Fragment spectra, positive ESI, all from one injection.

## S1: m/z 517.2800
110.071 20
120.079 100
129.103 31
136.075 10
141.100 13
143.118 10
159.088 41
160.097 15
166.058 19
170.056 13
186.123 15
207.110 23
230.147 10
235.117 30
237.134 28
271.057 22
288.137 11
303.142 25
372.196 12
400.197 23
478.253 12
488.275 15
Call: Unassigned. Observed at 245 s.

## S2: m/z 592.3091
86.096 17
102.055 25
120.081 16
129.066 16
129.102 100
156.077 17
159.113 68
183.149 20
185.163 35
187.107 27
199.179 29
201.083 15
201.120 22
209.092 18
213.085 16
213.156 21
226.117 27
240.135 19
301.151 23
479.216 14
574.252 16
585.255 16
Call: Tentative composition C27H42N7O8+. This spectrum alone may not be enough to confirm it. Observed at 211 s.
Peak formulas, by exact mass: m/z 226.117 C10H16N3O3+; m/z 209.092 C10H13N2O3+; m/z 199.179 C11H23N2O+; m/z 187.107 C8H15N2O3+; m/z 183.149 C10H19N2O+; m/z 159.113 C7H15N2O2+; m/z 129.102 C6H13N2O+; m/z 129.066 C5H9N2O2+; m/z 120.081 C8H10N+; m/z 102.055 C4H8NO2+; m/z 86.096 C5H12N+

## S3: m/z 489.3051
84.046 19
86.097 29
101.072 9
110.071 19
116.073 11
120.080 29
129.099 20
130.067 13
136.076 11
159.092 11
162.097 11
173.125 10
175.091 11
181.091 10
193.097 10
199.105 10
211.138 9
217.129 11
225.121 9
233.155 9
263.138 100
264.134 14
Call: Ion C26H41N4O5+, likely [M+H]+ of C26H40N4O5; structure open. Class: Polypeptides. A better scan would help confirm this. Observed at 251 s.
Peak formulas, by exact mass: m/z 264.134 C13H18N3O3+; m/z 263.138 C14H19N2O3+; m/z 233.155 C15H21O2+; m/z 217.129 C8H17N4O3+; m/z 211.138 C6H19N4O4+; m/z 199.105 C9H15N2O3+; m/z 193.097 C10H13N2O2+; m/z 159.092 C10H11N2+; m/z 136.076 C8H10NO+; m/z 120.080 C8H10N+; m/z 110.071 C5H8N3+; m/z 101.072 C4H9N2O+; m/z 86.097 C5H12N+; m/z 84.046 C4H6NO+

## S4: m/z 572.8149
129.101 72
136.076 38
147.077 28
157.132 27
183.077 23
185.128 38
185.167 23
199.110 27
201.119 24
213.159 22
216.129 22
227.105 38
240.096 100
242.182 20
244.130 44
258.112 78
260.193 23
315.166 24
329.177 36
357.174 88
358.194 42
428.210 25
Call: By mass alone: 136.076 C8H10NO+. Often a marker: 136.076 (tyrosine immonium); isomers are possible. Observed at 211 s.

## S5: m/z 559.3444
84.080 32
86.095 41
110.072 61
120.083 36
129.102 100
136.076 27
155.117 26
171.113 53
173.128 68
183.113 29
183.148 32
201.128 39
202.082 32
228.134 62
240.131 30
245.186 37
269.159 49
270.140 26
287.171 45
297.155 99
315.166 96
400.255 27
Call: Ion C25H47N6O8+, likely [M+H]+ of C25H46N6O8; structure open. A better scan would help confirm this. Observed at 220 s.
Peak formulas, by exact mass: m/z 315.166 C13H23N4O5+; m/z 287.171 C12H23N4O4+; m/z 270.140 C7H20N5O6+; m/z 245.186 C12H25N2O3+; m/z 228.134 C10H18N3O3+; m/z 202.082 C7H12N3O4+; m/z 201.128 C14H17O+; m/z 183.148 C10H19N2O+; m/z 183.113 C9H15N2O2+; m/z 173.128 C8H17N2O2+; m/z 171.113 C8H15N2O2+; m/z 155.117 C8H15N2O+; m/z 136.076 C8H10NO+; m/z 129.102 C6H13N2O+; m/z 84.080 C5H10N+

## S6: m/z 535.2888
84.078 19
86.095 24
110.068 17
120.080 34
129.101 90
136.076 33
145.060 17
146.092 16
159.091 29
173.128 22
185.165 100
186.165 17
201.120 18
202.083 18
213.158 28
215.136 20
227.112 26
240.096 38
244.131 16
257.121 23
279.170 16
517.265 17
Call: By mass alone: 120.080 C8H10N+, 86.095 C5H12N+. Often a marker: 120.080 (phenylalanine immonium), 86.095 (leucine or isoleucine immonium); isomers are possible. Observed at 213 s.

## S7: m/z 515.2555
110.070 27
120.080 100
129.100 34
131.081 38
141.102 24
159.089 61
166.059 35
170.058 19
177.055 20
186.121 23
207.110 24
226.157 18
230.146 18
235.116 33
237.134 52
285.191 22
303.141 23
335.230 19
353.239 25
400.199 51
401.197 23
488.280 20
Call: By mass alone: 120.080 C8H10N+. Often a marker: 120.080 (phenylalanine immonium); isomers are possible. Observed at 245 s.

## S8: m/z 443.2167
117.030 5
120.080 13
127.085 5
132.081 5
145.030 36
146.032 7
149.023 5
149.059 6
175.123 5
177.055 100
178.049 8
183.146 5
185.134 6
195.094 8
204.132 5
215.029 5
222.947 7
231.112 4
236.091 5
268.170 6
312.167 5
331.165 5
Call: Tentative composition C24H31N2O6+. Observed at 251 s.
Peak formulas, by exact mass: m/z 331.165 C18H23N2O4+ loss of C6H8O2; m/z 268.170 C18H22NO+ loss of C6H9NO5; m/z 236.091 C12H14NO4+; m/z 231.112 C13H15N2O2+; m/z 215.029 C7H7N2O6+; m/z 178.049 C9H8NO3+; m/z 177.055 C10H9O3+; m/z 175.123 C11H15N2+; m/z 149.059 C9H9O2+; m/z 149.023 C8H5O3+; m/z 132.081 C9H10N+; m/z 127.085 C6H11N2O+; m/z 120.080 C8H10N+; m/z 117.030 C3H5N2O3+

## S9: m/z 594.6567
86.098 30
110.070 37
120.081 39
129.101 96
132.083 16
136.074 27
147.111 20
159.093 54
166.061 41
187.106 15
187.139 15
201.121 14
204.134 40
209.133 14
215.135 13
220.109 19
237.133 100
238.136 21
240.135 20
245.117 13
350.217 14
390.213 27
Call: By mass alone: 120.081 C8H10N+, 86.098 C5H12N+. Often a marker: 120.081 (phenylalanine immonium), 86.098 (leucine or isoleucine immonium); isomers are possible. Observed at 239 s.

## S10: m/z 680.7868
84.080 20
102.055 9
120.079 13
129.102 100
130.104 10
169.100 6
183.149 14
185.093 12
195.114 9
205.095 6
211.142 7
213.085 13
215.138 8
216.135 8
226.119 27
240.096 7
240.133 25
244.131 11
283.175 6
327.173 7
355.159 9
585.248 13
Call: By mass alone: 102.055 C4H8NO2+, 84.080 C5H10N+. Often a marker: 84.080 (lysine or pipecolate immonium); isomers are possible. Observed at 222 s.

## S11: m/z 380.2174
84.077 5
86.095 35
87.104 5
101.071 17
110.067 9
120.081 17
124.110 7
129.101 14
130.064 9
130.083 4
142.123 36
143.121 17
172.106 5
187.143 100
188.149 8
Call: Tentatively Thr-Ile-Phe, CCC(C)C(NC(=O)C(N)C(C)O)C(=O)NC(Cc1ccccc1)C(=O)O or a related isomer (C19H29N3O5, [M+H]+). Observed at 210 s.
Peak formulas, by exact mass: m/z 187.143 C9H19N2O2+ loss of C10H11NO3; m/z 172.106 C7H14N3O2+; m/z 142.123 C8H16NO+; m/z 130.064 C9H8N+; m/z 129.101 C6H13N2O+; m/z 120.081 C8H10N+; m/z 101.071 C4H9N2O+; m/z 86.095 C5H12N+
Chance of each structure for C19H29N3O5 [M+H]+: Thr-Ile-Phe, CCC(C)C(NC(=O)C(N)C(C)O)C(=O)NC(Cc1ccccc1)C(=O)O 0.08; Ile-Thr-Phe, CCC(C)C(N)C(=O)NC(C(=O)NC(Cc1ccccc1)C(=O)O)C(C)O 0.05; Leu-Thr-Phe, CC(C)CC(N)C(=O)NC(C(=O)NC(Cc1ccccc1)C(=O)O)C(C)O 0.04; Thr-Leu-Phe, CC(C)CC(NC(=O)C(N)C(C)O)C(=O)NC(Cc1ccccc1)C(=O)O 0.04; not listed 0.79

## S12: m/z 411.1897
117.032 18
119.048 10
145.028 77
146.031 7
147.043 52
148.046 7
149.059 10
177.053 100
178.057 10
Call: Likely COc1cc(C=CC(=O)NCCCCNC(=O)C=Cc2ccc(O)cc2)ccc1O (C23H26N2O5, [M+H]+). Observed at 259 s.
Peak formulas, by exact mass: m/z 177.053 C10H9O3+ feruloyl acylium; m/z 149.059 C9H9O2+; m/z 147.043 C9H7O2+ coumaroyl acylium; m/z 145.028 C9H5O2+; m/z 119.048 C8H7O+ from *C=Cc1ccc(O)cc1; m/z 117.032 C8H5O+
Chance of each structure for C23H26N2O5 [M+H]+: COc1cc(C=CC(=O)NCCCCNC(=O)C=Cc2ccc(O)cc2)ccc1O 0.79; not listed 0.21

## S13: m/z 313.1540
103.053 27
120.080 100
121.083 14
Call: Likely Phe-Phe, NC(Cc1ccccc1)C(=O)NC(Cc1ccccc1)C(=O)O or a close isomer (C18H20N2O3, [M+H]+). Observed at 214 s.
Peak formulas, by exact mass: m/z 120.080 C8H10N+ loss of C10H11NO3; m/z 103.053 C8H7+
Chance of each structure for C18H20N2O3 [M+H]+: Phe-Phe, NC(Cc1ccccc1)C(=O)NC(Cc1ccccc1)C(=O)O 0.89; not listed 0.11

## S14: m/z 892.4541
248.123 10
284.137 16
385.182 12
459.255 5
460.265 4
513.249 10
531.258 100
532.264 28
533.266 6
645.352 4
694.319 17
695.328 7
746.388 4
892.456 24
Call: Likely CC(C)C(N)C(=O)NC(C(=O)NC(Cc1ccc(O)cc1)C(=O)N1CCCC1C(=O)NC(Cc1c[nH]c2ccccc12)C(=O)NC(C(=O)NC(CCC(N)=O)C(=O)O)C(C)O)C(C)C or a close isomer (C44H61N9O11, [M+H]+). Observed at 230 s.
Chance of each structure for C44H61N9O11 [M+H]+: CC(C)C(N)C(=O)NC(C(=O)NC(Cc1ccc(O)cc1)C(=O)N1CCCC1C(=O)NC(Cc1c[nH]c2ccccc12)C(=O)NC(C(=O)NC(CCC(N)=O)C(=O)O)C(C)O)C(C)C 0.75; not listed 0.25

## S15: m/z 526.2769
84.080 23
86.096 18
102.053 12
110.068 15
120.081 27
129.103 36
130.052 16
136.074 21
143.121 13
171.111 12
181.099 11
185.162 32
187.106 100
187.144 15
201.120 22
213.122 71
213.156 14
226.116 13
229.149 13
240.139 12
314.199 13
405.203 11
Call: By mass alone: 129.103 C6H13N2O+, 120.081 C8H10N+, 86.096 C5H12N+, 84.080 C5H10N+. Often a marker: 120.081 (phenylalanine immonium), 86.096 (leucine or isoleucine immonium), 84.080 (lysine or pipecolate immonium); isomers are possible. Observed at 212 s.

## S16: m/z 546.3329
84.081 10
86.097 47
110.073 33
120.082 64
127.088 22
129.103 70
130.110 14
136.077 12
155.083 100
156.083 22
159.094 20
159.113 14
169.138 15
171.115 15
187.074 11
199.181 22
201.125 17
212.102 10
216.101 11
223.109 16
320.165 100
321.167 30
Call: By mass alone: 129.103 C6H13N2O+, 86.097 C5H12N+, 84.081 C5H10N+. Often a marker: 86.097 (leucine or isoleucine immonium); isomers are possible. Observed at 235 s.

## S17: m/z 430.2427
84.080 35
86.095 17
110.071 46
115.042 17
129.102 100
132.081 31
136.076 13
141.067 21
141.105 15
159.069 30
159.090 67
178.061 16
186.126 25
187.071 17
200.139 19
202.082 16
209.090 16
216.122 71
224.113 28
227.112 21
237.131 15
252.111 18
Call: Ion formula C21H36NO8+; adduct and structure open. A better scan would help confirm this. Observed at 225 s.
Peak formulas, by exact mass: m/z 237.131 C10H21O6+ loss of C11H15NO2; m/z 227.112 C8H19O7+; m/z 224.113 C8H18NO6+; m/z 216.122 C10H18NO4+; m/z 186.126 C13H16N+; m/z 136.076 C8H10NO+; m/z 132.081 C9H10N+; m/z 86.095 C5H12N+; m/z 84.080 C5H10N+

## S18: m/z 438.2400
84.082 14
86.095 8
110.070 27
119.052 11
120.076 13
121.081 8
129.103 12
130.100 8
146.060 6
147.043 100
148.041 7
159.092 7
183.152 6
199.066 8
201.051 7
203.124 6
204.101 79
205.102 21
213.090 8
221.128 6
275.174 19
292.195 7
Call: [M+H]+ of C25H31N3O4; best candidate, uncertain: Dicoumaroyl Spermidine, O=C(C=Cc1ccc(O)cc1)NCCCCNCCCNC(=O)C=Cc1ccc(O)cc1. Observed at 219 s.
Peak formulas, by exact mass: m/z 275.174 C16H23N2O2+ loss of C9H9NO2; m/z 221.128 C12H17N2O2+; m/z 213.090 C14H13O2+; m/z 204.101 C12H14NO2+; m/z 159.092 C10H11N2+; m/z 147.043 C9H7O2+; m/z 146.060 C9H8NO+; m/z 129.103 C6H13N2O+; m/z 120.076 C3H10N3O2+; m/z 110.070 C5H8N3+; m/z 86.095 C5H12N+
Chance of each structure for C25H31N3O4 [M+H]+: Dicoumaroyl Spermidine, O=C(C=Cc1ccc(O)cc1)NCCCCNCCCNC(=O)C=Cc1ccc(O)cc1 0.67; not listed 0.33

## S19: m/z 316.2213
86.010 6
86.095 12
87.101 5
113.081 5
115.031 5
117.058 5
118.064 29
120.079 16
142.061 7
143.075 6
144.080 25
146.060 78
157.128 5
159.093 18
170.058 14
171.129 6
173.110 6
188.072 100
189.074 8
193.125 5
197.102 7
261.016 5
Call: Tentative composition C15H30N3O4+. Observed at 207 s.
Peak formulas, by exact mass: m/z 146.060 C9H8NO+ loss of C6H22N2O3; m/z 144.080 C10H10N+ loss of C5H20N2O4; m/z 142.061 C5H8N3O2+ loss of C10H22O2; m/z 118.064 C8H8N+ loss of C7H22N2O4; m/z 86.095 C5H12N+

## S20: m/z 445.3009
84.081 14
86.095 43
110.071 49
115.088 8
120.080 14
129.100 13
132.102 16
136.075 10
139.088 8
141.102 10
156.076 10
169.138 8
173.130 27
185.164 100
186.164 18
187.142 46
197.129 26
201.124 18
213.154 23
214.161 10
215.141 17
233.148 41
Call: By mass alone: 139.088 C7H11N2O+, 86.095 C5H12N+, 84.081 C5H10N+. Often a marker: 86.095 (leucine or isoleucine immonium); isomers are possible. Observed at 216 s.

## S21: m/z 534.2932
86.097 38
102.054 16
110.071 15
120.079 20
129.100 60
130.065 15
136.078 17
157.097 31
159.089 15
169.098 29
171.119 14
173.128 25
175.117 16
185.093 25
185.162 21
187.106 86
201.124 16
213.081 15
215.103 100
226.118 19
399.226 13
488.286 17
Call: Mass differences fit CH2O2 to 488.286. By mass alone: 130.065 C9H8N+, 102.054 C4H8NO2+, 86.097 C5H12N+. Often a marker: 130.065 (indole methylene), 86.097 (leucine or isoleucine immonium); isomers are possible. Observed at 231 s.

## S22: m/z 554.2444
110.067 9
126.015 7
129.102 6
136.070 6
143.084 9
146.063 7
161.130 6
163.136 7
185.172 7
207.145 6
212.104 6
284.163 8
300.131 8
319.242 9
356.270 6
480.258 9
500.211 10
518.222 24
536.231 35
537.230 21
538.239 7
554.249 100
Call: Mass differences fit H2O to 536.231, 2 H2O to 518.222, 3 H2O to 500.211. Observed at 257 s.

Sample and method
Source: Mus musculus
MS platform: maXis
Preparation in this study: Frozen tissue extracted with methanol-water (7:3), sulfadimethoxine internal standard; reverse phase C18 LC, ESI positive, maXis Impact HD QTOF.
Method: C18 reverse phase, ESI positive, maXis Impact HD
Health: healthy
Material: stomach
Extract: methanol-water (7:3)
Treatment: gavage of Taurocholic acid
Background: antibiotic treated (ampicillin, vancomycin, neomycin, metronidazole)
Dataset: Antibiotic Mice All Tissue
